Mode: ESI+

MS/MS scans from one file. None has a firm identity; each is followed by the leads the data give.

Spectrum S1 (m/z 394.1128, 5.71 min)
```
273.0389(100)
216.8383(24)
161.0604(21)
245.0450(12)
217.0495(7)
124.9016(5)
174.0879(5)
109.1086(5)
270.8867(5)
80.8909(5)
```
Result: [M+NH4]+ of C18H16O9, probably COCc1c(O)c(C(=O)O)c(C)c2c1OC(=O)c1c(C)cc(O)c(O)c1O2. Estimated probability 0.78.
Assigned peaks: 273.0389 C14H9O6+ | 245.0450 C13H9O5+ | 217.0495 C12H9O4+ | 161.0604 C10H9O2+
Candidates for C18H16O9 [M+NH4]+, with the chance of each: COCc1c(O)c(C(=O)O)c(C)c2c1OC(=O)c1c(C)cc(O)c(O)c1O2, p=0.78 | not listed, p=0.22

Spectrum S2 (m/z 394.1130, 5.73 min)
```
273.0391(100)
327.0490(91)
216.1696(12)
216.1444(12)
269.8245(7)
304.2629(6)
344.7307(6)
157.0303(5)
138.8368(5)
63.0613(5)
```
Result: Tentatively COCc1c(O)c(C(=O)O)c(C)c2c1OC(=O)c1c(C)cc(O)c(O)c1O2 (C18H16O9, [M+NH4]+). Likely class: Depsides and depsidones. Estimated probability 0.55.
Assigned peaks: 327.0490 C17H11O7+ | 273.0391 C14H9O6+
Candidates for C18H16O9 [M+NH4]+, with the chance of each: COCc1c(O)c(C(=O)O)c(C)c2c1OC(=O)c1c(C)cc(O)c(O)c1O2, p=0.55 | COC(=O)c1c(C)c2c(c(CO)c1O)OC(=O)c1c(C)cc(O)c(O)c1O2 (in silico), p=0.03 | not listed, p=0.42

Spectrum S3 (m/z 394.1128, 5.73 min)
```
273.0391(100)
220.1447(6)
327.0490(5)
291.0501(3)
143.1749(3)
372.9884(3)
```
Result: Likely COCc1c(O)c(C(=O)O)c(C)c2c1OC(=O)c1c(C)cc(O)c(O)c1O2 or a close isomer (C18H16O9, [M+NH4]+). Estimated probability 0.70.
Assigned peaks: 327.0490 C17H11O7+ | 273.0391 C14H9O6+
Candidates for C18H16O9 [M+NH4]+, with the chance of each: COCc1c(O)c(C(=O)O)c(C)c2c1OC(=O)c1c(C)cc(O)c(O)c1O2, p=0.27 | COC(=O)c1c(C)c2c(c(CO)c1O)OC(=O)c1c(C)cc(O)c(O)c1O2 (in silico), p=0.03 | not listed, p=0.70

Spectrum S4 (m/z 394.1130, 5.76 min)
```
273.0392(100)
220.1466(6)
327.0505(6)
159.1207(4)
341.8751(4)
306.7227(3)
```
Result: [M+NH4]+ of C18H16O9; a weak lead is COCc1c(O)c(C(=O)O)c(C)c2c1OC(=O)c1c(C)cc(O)c(O)c1O2 or something close to it. Estimated probability 0.70.
Assigned peaks: 327.0505 C17H11O7+ | 273.0392 C14H9O6+
Candidates for C18H16O9 [M+NH4]+, with the chance of each: COCc1c(O)c(C(=O)O)c(C)c2c1OC(=O)c1c(C)cc(O)c(O)c1O2, p=0.27 | COC(=O)c1c(C)c2c(c(CO)c1O)OC(=O)c1c(C)cc(O)c(O)c1O2 (in silico), p=0.03 | not listed, p=0.70

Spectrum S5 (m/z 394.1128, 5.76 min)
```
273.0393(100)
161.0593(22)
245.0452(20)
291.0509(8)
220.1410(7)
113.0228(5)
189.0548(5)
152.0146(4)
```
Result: [M+NH4]+ of C18H16O9, probably COCc1c(O)c(C(=O)O)c(C)c2c1OC(=O)c1c(C)cc(O)c(O)c1O2. Likely class: Depsides and depsidones. Estimated probability 0.79.
Assigned peaks: 273.0393 C14H9O6+ | 245.0452 C13H9O5+ | 189.0548 C11H9O3+ | 161.0593 C10H9O2+ | 113.0228 C5H5O3+
Candidates for C18H16O9 [M+NH4]+, with the chance of each: COCc1c(O)c(C(=O)O)c(C)c2c1OC(=O)c1c(C)cc(O)c(O)c1O2, p=0.79 | not listed, p=0.21

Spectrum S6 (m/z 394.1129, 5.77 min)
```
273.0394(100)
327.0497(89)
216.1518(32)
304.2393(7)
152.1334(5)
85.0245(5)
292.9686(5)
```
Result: Tentatively COCc1c(O)c(C(=O)O)c(C)c2c1OC(=O)c1c(C)cc(O)c(O)c1O2 (C18H16O9, [M+NH4]+). Estimated probability 0.56.
Assigned peaks: 327.0497 C17H11O7+ | 273.0394 C14H9O6+
Candidates for C18H16O9 [M+NH4]+, with the chance of each: COCc1c(O)c(C(=O)O)c(C)c2c1OC(=O)c1c(C)cc(O)c(O)c1O2, p=0.56 | COC(=O)c1c(C)c2c(c(CO)c1O)OC(=O)c1c(C)cc(O)c(O)c1O2 (in silico), p=0.03 | not listed, p=0.41

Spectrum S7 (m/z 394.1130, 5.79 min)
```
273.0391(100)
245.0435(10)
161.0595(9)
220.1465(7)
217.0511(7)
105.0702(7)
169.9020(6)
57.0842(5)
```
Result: [M+NH4]+ of C18H16O9, probably COCc1c(O)c(C(=O)O)c(C)c2c1OC(=O)c1c(C)cc(O)c(O)c1O2. Estimated probability 0.80.
Assigned peaks: 273.0391 C14H9O6+ | 245.0435 C13H9O5+ | 161.0595 C10H9O2+ | 105.0702 C8H9+
Candidates for C18H16O9 [M+NH4]+, with the chance of each: COCc1c(O)c(C(=O)O)c(C)c2c1OC(=O)c1c(C)cc(O)c(O)c1O2, p=0.80 | not listed, p=0.20

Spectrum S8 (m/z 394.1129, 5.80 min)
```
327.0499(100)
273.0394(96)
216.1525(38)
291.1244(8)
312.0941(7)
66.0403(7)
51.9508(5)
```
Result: Likely COCc1c(O)c(C(=O)O)c(C)c2c1OC(=O)c1c(C)cc(O)c(O)c1O2 or a close isomer (C18H16O9, [M+NH4]+). Estimated probability 0.81.
Assigned peaks: 327.0499 C17H11O7+ | 273.0394 C14H9O6+
Candidates for C18H16O9 [M+NH4]+, with the chance of each: COCc1c(O)c(C(=O)O)c(C)c2c1OC(=O)c1c(C)cc(O)c(O)c1O2, p=0.16 | not listed, p=0.84

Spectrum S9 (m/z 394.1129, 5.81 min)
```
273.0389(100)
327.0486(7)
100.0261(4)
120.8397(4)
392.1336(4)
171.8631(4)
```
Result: [M+NH4]+ of C18H16O9, probably COCc1c(O)c(C(=O)O)c(C)c2c1OC(=O)c1c(C)cc(O)c(O)c1O2. Estimated probability 0.76.
Assigned peaks: 273.0389 C14H9O6+
Candidates for C18H16O9 [M+NH4]+, with the chance of each: COCc1c(O)c(C(=O)O)c(C)c2c1OC(=O)c1c(C)cc(O)c(O)c1O2, p=0.76 | not listed, p=0.24

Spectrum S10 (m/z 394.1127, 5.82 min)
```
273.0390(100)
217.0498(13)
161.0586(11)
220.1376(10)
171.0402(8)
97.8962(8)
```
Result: [M+NH4]+ of C18H16O9, probably COCc1c(O)c(C(=O)O)c(C)c2c1OC(=O)c1c(C)cc(O)c(O)c1O2. Estimated probability 0.78.
Assigned peaks: 273.0390 C14H9O6+ | 217.0498 C12H9O4+ | 161.0586 C10H9O2+
Candidates for C18H16O9 [M+NH4]+, with the chance of each: COCc1c(O)c(C(=O)O)c(C)c2c1OC(=O)c1c(C)cc(O)c(O)c1O2, p=0.78 | not listed, p=0.22

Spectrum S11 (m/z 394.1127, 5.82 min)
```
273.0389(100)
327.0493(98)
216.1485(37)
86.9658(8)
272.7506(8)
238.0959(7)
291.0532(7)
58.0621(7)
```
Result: Tentatively COCc1c(O)c(C(=O)O)c(C)c2c1OC(=O)c1c(C)cc(O)c(O)c1O2 (C18H16O9, [M+NH4]+). Estimated probability 0.55.
Assigned peaks: 327.0493 C17H11O7+ | 273.0389 C14H9O6+
Candidates for C18H16O9 [M+NH4]+, with the chance of each: COCc1c(O)c(C(=O)O)c(C)c2c1OC(=O)c1c(C)cc(O)c(O)c1O2, p=0.55 | COC(=O)c1c(C)c2c(c(CO)c1O)OC(=O)c1c(C)cc(O)c(O)c1O2 (in silico), p=0.03 | not listed, p=0.42

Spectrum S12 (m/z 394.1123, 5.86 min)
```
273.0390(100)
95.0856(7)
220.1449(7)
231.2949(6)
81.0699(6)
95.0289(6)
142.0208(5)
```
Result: [M+NH4]+ of C18H16O9, probably COCc1c(O)c(C(=O)O)c(C)c2c1OC(=O)c1c(C)cc(O)c(O)c1O2. This scan alone may not settle the call. Estimated probability 0.75.
Assigned peaks: 273.0390 C14H9O6+ | 95.0856 C7H11+ | 81.0699 C6H9+
Candidates for C18H16O9 [M+NH4]+, with the chance of each: COCc1c(O)c(C(=O)O)c(C)c2c1OC(=O)c1c(C)cc(O)c(O)c1O2, p=0.75 | not listed, p=0.25

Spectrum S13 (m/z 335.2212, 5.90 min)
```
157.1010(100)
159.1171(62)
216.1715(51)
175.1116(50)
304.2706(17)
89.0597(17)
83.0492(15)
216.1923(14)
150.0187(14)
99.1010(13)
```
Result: Tentative composition C20H31O4+. Estimated probability 0.88.
Assigned peaks: 175.1116 C12H15O+ | 159.1171 C12H15+ | 157.1010 C12H13+ | 83.0492 C5H7O+
Candidates for C20H30O4 [M+H]+, with the chance of each: C=C1CCCOCCOCCOCCOCCCc2ccc1cc2, p=0.12 | CCC(C)(C)C(=O)OC1CC2CC1C1C3CC(OC(C)=O)C(C3)C21, p=0.04 | not listed, p=0.84

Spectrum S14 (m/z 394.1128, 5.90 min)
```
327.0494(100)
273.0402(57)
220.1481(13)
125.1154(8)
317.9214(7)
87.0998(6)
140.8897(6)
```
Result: Likely COCc1c(O)c(C(=O)O)c(C)c2c1OC(=O)c1c(C)cc(O)c(O)c1O2 or a close isomer (C18H16O9, [M+NH4]+). Estimated probability 0.81.
Assigned peaks: 327.0494 C17H11O7+
Candidates for C18H16O9 [M+NH4]+, with the chance of each: COCc1c(O)c(C(=O)O)c(C)c2c1OC(=O)c1c(C)cc(O)c(O)c1O2, p=0.16 | not listed, p=0.84

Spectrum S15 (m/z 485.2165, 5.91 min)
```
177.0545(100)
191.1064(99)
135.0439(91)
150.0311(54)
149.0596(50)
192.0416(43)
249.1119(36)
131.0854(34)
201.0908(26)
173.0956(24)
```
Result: [M+H]+ of C27H32O8; a weak lead is CCCCCc1cc2cc(O)cc(Oc3c(O)cc(OC)c(C(=O)O)c3CCCCC)c2c(=O)o1 or something close to it. Likely class: Isocoumarins and derivatives. Estimated probability 0.52.
Assigned peaks: 249.1119 C14H17O4+ | 201.0908 C13H13O2+ | 192.0416 C10H8O4+• | 191.1064 C12H15O2+ | 177.0545 C10H9O3+ | 173.0956 C12H13O+ | 150.0311 C8H6O3+• | 149.0596 C9H9O2+ | 135.0439 C8H7O2+ | 131.0854 C10H11+
Candidates for C27H32O8 [M+H]+, with the chance of each: CCCCCc1cc2cc(O)cc(Oc3c(O)cc(OC)c(C(=O)O)c3CCCCC)c2c(=O)o1, p=0.41 | not listed, p=0.59

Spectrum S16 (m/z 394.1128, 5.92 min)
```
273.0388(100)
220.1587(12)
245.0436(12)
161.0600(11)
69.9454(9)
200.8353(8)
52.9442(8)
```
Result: [M+NH4]+ of C18H16O9, probably COCc1c(O)c(C(=O)O)c(C)c2c1OC(=O)c1c(C)cc(O)c(O)c1O2. Estimated probability 0.78.
Assigned peaks: 273.0388 C14H9O6+ | 245.0436 C13H9O5+ | 161.0600 C10H9O2+
Candidates for C18H16O9 [M+NH4]+, with the chance of each: COCc1c(O)c(C(=O)O)c(C)c2c1OC(=O)c1c(C)cc(O)c(O)c1O2, p=0.78 | not listed, p=0.22

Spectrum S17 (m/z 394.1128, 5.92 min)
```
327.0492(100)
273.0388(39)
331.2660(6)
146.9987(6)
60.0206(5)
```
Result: [M+NH4]+ of C18H16O9, probably COCc1c(O)c(C(=O)O)c(C)c2c1OC(=O)c1c(C)cc(O)c(O)c1O2. Estimated probability 0.80.
Assigned peaks: 327.0492 C17H11O7+ | 273.0388 C14H9O6+
Candidates for C18H16O9 [M+NH4]+, with the chance of each: COCc1c(O)c(C(=O)O)c(C)c2c1OC(=O)c1c(C)cc(O)c(O)c1O2, p=0.80 | not listed, p=0.20

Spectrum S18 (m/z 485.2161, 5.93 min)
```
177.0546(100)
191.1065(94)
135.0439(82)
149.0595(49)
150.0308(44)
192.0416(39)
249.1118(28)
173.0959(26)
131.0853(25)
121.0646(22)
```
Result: [M+H]+ of C27H32O8; a weak lead is CCCCCc1cc2cc(O)cc(Oc3c(O)cc(OC)c(C(=O)O)c3CCCCC)c2c(=O)o1 or something close to it. Likely class: Isocoumarins and derivatives. Estimated probability 0.52.
Assigned peaks: 249.1118 C14H17O4+ | 192.0416 C10H8O4+• | 191.1065 C12H15O2+ | 177.0546 C10H9O3+ | 173.0959 C12H13O+ | 150.0308 C8H6O3+• | 149.0595 C9H9O2+ | 135.0439 C8H7O2+ | 131.0853 C10H11+ | 121.0646 C8H9O+
Candidates for C27H32O8 [M+H]+, with the chance of each: CCCCCc1cc2cc(O)cc(Oc3c(O)cc(OC)c(C(=O)O)c3CCCCC)c2c(=O)o1, p=0.41 | not listed, p=0.59

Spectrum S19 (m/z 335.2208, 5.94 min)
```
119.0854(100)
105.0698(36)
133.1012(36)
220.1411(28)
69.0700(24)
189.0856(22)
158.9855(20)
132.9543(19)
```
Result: Tentative composition C20H31O4+. Estimated probability 0.71.
Assigned peaks: 133.1012 C10H13+ | 119.0854 C9H11+ | 105.0698 C8H9+ | 69.0700 C5H9+

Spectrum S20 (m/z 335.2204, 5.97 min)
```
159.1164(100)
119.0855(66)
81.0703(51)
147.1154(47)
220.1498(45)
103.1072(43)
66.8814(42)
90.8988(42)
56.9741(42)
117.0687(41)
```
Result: Tentative composition C20H31O4+.

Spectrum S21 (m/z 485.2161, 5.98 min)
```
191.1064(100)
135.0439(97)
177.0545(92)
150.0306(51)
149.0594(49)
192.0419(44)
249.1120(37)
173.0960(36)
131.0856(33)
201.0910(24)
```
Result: [M+H]+ of C27H32O8; a weak lead is CCCCCc1cc2cc(O)cc(Oc3c(O)cc(OC)c(C(=O)O)c3CCCCC)c2c(=O)o1 or something close to it. Estimated probability 0.52.
Assigned peaks: 249.1120 C14H17O4+ | 201.0910 C13H13O2+ | 192.0419 C10H8O4+• | 191.1064 C12H15O2+ | 177.0545 C10H9O3+ | 173.0960 C12H13O+ | 150.0306 C8H6O3+• | 149.0594 C9H9O2+ | 135.0439 C8H7O2+ | 131.0856 C10H11+
Candidates for C27H32O8 [M+H]+, with the chance of each: CCCCCc1cc2cc(O)cc(Oc3c(O)cc(OC)c(C(=O)O)c3CCCCC)c2c(=O)o1, p=0.41 | not listed, p=0.59

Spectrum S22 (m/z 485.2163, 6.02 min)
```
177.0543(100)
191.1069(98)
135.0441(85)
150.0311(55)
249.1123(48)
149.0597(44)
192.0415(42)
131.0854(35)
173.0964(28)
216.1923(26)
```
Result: [M+H]+ of C27H32O8; a weak lead is CCCCCc1cc2cc(O)cc(Oc3c(O)cc(OC)c(C(=O)O)c3CCCCC)c2c(=O)o1 or something close to it. Estimated probability 0.52.
Assigned peaks: 249.1123 C14H17O4+ | 192.0415 C10H8O4+• | 191.1069 C12H15O2+ | 177.0543 C10H9O3+ | 173.0964 C12H13O+ | 150.0311 C8H6O3+• | 149.0597 C9H9O2+ | 135.0441 C8H7O2+ | 131.0854 C10H11+
Candidates for C27H32O8 [M+H]+, with the chance of each: CCCCCc1cc2cc(O)cc(Oc3c(O)cc(OC)c(C(=O)O)c3CCCCC)c2c(=O)o1, p=0.41 | not listed, p=0.59

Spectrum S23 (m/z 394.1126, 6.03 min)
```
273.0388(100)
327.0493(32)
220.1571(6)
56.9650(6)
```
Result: [M+NH4]+ of C18H16O9, probably COCc1c(O)c(C(=O)O)c(C)c2c1OC(=O)c1c(C)cc(O)c(O)c1O2. Estimated probability 0.80.
Assigned peaks: 327.0493 C17H11O7+ | 273.0388 C14H9O6+
Candidates for C18H16O9 [M+NH4]+, with the chance of each: COCc1c(O)c(C(=O)O)c(C)c2c1OC(=O)c1c(C)cc(O)c(O)c1O2, p=0.80 | not listed, p=0.20

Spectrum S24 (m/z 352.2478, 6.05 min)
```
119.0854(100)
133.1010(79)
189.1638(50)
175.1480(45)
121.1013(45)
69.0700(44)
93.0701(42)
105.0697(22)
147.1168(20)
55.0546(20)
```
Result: Ion C20H34NO4+, likely [M+NH4]+ of C20H30O4; structure open. Estimated probability 0.88.
Assigned peaks: 189.1638 C14H21+ | 175.1480 C13H19+ | 147.1168 C11H15+ | 133.1010 C10H13+ | 121.1013 C9H13+ | 119.0854 C9H11+ | 105.0697 C8H9+ | 93.0701 C7H9+ | 69.0700 C5H9+ | 55.0546 C4H7+
Candidates for C20H30O4 [M+NH4]+, with the chance of each: Crispanone, CC=C(C)C(=O)OC1C=C(C)CCC2(O)C(C(C)C)CC(=O)C12C, p=0.11 | Lapidine, CC=C(C)C(=O)OC1CC(C)=CC(=O)C2(C)CCC(O)(C(C)C)C12, p=0.04 | not listed, p=0.85

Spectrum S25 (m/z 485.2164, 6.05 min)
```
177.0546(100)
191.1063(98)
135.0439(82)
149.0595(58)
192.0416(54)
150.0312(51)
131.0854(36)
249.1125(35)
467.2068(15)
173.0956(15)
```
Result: [M+H]+ of C27H32O8; a weak lead is CCCCCc1cc2cc(O)cc(Oc3c(O)cc(OC)c(C(=O)O)c3CCCCC)c2c(=O)o1 or something close to it. Estimated probability 0.52.
Assigned peaks: 467.2068 C27H31O7+ | 249.1125 C14H17O4+ | 192.0416 C10H8O4+• | 191.1063 C12H15O2+ | 177.0546 C10H9O3+ | 173.0956 C12H13O+ | 150.0312 C8H6O3+• | 149.0595 C9H9O2+ | 135.0439 C8H7O2+ | 131.0854 C10H11+
Candidates for C27H32O8 [M+H]+, with the chance of each: CCCCCc1cc2cc(O)cc(Oc3c(O)cc(OC)c(C(=O)O)c3CCCCC)c2c(=O)o1, p=0.41 | not listed, p=0.59

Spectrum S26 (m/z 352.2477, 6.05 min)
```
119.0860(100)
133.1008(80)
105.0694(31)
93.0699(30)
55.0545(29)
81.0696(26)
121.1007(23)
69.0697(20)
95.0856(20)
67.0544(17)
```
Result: Ion C20H34NO4+, likely [M+NH4]+ of C20H30O4; structure open. Estimated probability 0.89.
Assigned peaks: 133.1008 C10H13+ | 121.1007 C9H13+ | 119.0860 C9H11+ | 105.0694 C8H9+ | 95.0856 C7H11+ | 93.0699 C7H9+ | 81.0696 C6H9+ | 69.0697 C5H9+ | 67.0544 C5H7+ | 55.0545 C4H7+
Candidates for C20H30O4 [M+NH4]+, with the chance of each: Crispanone, CC=C(C)C(=O)OC1C=C(C)CCC2(O)C(C(C)C)CC(=O)C12C, p=0.11 | Lapidine, CC=C(C)C(=O)OC1CC(C)=CC(=O)C2(C)CCC(O)(C(C)C)C12, p=0.04 | not listed, p=0.85

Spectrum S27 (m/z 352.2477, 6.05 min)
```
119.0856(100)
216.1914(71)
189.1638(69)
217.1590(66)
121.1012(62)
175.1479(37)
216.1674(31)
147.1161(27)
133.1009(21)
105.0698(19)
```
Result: Tentative composition C20H34NO4+. Estimated probability 0.75.
Assigned peaks: 217.1590 C15H21O+ | 189.1638 C14H21+ | 175.1479 C13H19+ | 147.1161 C11H15+ | 133.1009 C10H13+ | 121.1012 C9H13+ | 119.0856 C9H11+ | 105.0698 C8H9+

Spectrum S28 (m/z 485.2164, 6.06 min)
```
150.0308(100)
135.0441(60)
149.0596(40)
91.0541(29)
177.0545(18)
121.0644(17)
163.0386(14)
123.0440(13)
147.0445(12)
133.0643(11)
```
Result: Ion C27H33O8+, likely [M+H]+ of C27H32O8; structure open. Estimated probability 0.78.
Assigned peaks: 177.0545 C10H9O3+ | 163.0386 C9H7O3+ | 150.0308 C8H6O3+• | 149.0596 C9H9O2+ | 147.0445 C9H7O2+ | 135.0441 C8H7O2+ | 133.0643 C9H9O+ | 123.0440 C7H7O2+ | 121.0644 C8H9O+ | 91.0541 C7H7+

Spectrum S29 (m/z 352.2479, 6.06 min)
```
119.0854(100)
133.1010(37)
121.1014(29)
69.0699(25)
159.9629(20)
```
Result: Tentative composition C20H34NO4+. Estimated probability 0.81.
Assigned peaks: 133.1010 C10H13+ | 121.1014 C9H13+ | 119.0854 C9H11+ | 69.0699 C5H9+

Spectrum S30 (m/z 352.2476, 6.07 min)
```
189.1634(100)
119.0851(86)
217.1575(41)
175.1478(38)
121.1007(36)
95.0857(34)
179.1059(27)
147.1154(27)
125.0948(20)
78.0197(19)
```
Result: Tentative composition C20H34NO4+. Estimated probability 0.71.
Assigned peaks: 189.1634 C14H21+ | 179.1059 C11H15O2+ | 175.1478 C13H19+ | 121.1007 C9H13+ | 119.0851 C9H11+ | 95.0857 C7H11+
